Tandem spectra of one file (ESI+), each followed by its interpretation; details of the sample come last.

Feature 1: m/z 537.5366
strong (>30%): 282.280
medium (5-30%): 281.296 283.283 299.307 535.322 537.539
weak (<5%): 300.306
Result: Tentatively N-[2-(hexadecanoylamino)ethyl]hexadecanamide, CCCCCCCCCCCCCCCC(=O)NCCNC(=O)CCCCCCCCCCCCCCC or a related isomer (C34H68N2O2, [M+H]+). Class: Fatty Acyls. Retention 718 s.
Peak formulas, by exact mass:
- 281.296 = C18H37N2+
- 282.280 = C18H36NO+
- 299.307 = C18H39N2O+
- 537.539 = C34H69N2O2+ (precursor)
Ranked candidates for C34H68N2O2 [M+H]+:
- 0.68 N-[2-(hexadecanoylamino)ethyl]hexadecanamide, CCCCCCCCCCCCCCCC(=O)NCCNC(=O)CCCCCCCCCCCCCCC
- 0.32 none of these

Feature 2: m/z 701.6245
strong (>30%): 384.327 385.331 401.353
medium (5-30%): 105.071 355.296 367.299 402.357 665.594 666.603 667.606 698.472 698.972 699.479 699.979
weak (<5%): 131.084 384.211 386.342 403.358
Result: Ion formula probably C44H81N2O4+. A better scan would help confirm this. Retention 578 s.
Peak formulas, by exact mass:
- 131.084 = C10H11+
- 355.296 = C20H39N2O3+
- 367.299 = C26H39O+
- 384.327 = C26H42NO+
- 401.353 = C26H45N2O+
- 665.594 = C44H77N2O2+
- 666.603 = C44H78N2O2+•
Ranked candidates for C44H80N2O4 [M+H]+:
- 0.09 CCCCCCC(O)CCCCCCCCCCC(=O)NCc1cccc(CNC(=O)CCCCCCCCCCC(O)CCCCCC)c1
- 0.04 CCCCCCC(O)CCCCCCCCCCC(=O)NCc1ccc(CNC(=O)CCCCCCCCCCC(O)CCCCCC)cc1
- 0.87 none of these

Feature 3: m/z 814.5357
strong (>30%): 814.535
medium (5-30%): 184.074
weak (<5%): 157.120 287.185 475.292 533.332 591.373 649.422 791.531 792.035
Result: Ion formula probably C47H77NO8P+. A better scan would help confirm this. Retention 638 s.

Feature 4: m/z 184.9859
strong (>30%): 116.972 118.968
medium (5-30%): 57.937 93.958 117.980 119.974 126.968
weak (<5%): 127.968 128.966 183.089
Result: Reads as inorganic or metal-containing ion. Retention 681 s.

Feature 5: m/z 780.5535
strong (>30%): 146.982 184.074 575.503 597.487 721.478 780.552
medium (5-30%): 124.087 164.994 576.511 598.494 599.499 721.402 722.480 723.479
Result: A weak lead: PC 36:5, C44H78NO8P, [M+H]+. Retention 712 s.
Peak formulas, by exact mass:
- 164.994 = C4H6O5P+
- 184.074 = C5H15NO4P+
- 575.503 = C37H67O4+
- 721.478 = C41H70O8P+
- 780.552 = C44H79NO8P+ (precursor)

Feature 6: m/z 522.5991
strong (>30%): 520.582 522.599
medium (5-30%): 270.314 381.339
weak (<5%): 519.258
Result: Composition C36H76N+; not identified further. Retention 721 s.

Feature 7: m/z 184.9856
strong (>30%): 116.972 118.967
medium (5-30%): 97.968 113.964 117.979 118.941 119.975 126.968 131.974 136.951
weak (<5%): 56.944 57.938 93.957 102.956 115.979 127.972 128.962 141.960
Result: Reads as inorganic or metal-containing ion. Retention 796 s.

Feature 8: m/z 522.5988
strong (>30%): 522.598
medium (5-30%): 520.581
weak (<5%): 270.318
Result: Composition C36H76N+; not identified further. A better scan would help confirm this. Retention 754 s.

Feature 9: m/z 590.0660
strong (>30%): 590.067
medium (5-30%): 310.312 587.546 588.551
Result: Reads as inorganic or metal-containing ion. A better scan would help confirm this. Retention 647 s.

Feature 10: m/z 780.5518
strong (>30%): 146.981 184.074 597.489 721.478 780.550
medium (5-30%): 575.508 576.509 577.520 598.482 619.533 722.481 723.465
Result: Ion formula probably C42H80NNaO8P+. Class: Glycerophospholipids. Retention 668 s.
Peak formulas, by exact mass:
- 146.981 = C2H5NaO4P+
- 721.478 = C39H71NaO8P+
- 722.481 = C39H72NaO8P+•
- 780.550 = C42H80NNaO8P+ (precursor)

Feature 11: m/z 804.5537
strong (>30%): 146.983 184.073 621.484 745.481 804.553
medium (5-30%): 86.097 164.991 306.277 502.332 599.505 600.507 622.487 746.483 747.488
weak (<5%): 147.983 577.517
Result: A weak lead: PC 36:4, C44H80NO8P, [M+Na]+. Retention 585 s.
Peak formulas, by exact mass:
- 86.097 = C5H12N+
- 146.983 = C2H5NaO4P+
- 306.277 = C18H37NNaO+
- 599.505 = C39H67O4+
- 745.481 = C41H71NaO8P+
- 804.553 = C44H80NNaO8P+ (precursor)

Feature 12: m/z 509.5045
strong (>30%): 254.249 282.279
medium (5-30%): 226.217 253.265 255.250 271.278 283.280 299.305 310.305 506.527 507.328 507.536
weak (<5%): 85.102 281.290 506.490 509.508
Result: Tentatively N-[2-(tetradecanoylamino)ethyl]hexadecanamide, CCCCCCCCCCCCCCCC(=O)NCCNC(=O)CCCCCCCCCCCCC or a related isomer (C32H64N2O2, [M+H]+). A better scan would help confirm this. Retention 672 s.
Peak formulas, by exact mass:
- 226.217 = C14H28NO+
- 253.265 = C16H33N2+
- 254.249 = C16H32NO+
- 282.279 = C18H36NO+
- 299.305 = C18H39N2O+
- 509.508 = C32H65N2O2+ (precursor)
Ranked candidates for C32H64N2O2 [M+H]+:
- 0.62 N-[2-(tetradecanoylamino)ethyl]hexadecanamide, CCCCCCCCCCCCCCCC(=O)NCCNC(=O)CCCCCCCCCCCCC
- 0.38 none of these

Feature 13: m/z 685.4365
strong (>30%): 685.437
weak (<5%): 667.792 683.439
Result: Composition C42H63NaO4P+; not identified further. This ion alone may not settle the call. Retention 709 s.

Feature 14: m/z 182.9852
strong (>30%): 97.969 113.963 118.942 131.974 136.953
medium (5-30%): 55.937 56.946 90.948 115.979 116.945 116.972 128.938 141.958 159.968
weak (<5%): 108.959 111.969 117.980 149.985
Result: Reads as inorganic or metal-containing ion. Retention 805 s.

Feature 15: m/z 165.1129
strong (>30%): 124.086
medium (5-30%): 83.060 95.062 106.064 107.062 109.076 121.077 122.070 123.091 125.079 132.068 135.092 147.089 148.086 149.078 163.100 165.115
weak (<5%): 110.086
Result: Ion formula probably C8H13N4+. Retention 787 s.
Peak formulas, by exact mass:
- 83.060 = C4H7N2+
- 109.076 = C6H9N2+
- 121.077 = C7H9N2+
- 122.070 = C6H8N3+
- 123.091 = C7H11N2+
- 124.086 = C6H10N3+
- 165.115 = C8H13N4+ (precursor)

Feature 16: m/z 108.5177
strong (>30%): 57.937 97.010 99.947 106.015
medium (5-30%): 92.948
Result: Reads as inorganic or metal-containing ion. A better scan would help confirm this. Retention 794 s.

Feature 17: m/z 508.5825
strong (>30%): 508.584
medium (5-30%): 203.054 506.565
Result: Composition C35H74N+; not identified further. Retention 616 s.

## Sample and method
Source given for the study: food metagenome
Mass spectrometer: maXis
Material: food
Method: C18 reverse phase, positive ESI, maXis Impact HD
Extract: ethanol-water
Title: GFOP - Food - Plate1-26;28
Repository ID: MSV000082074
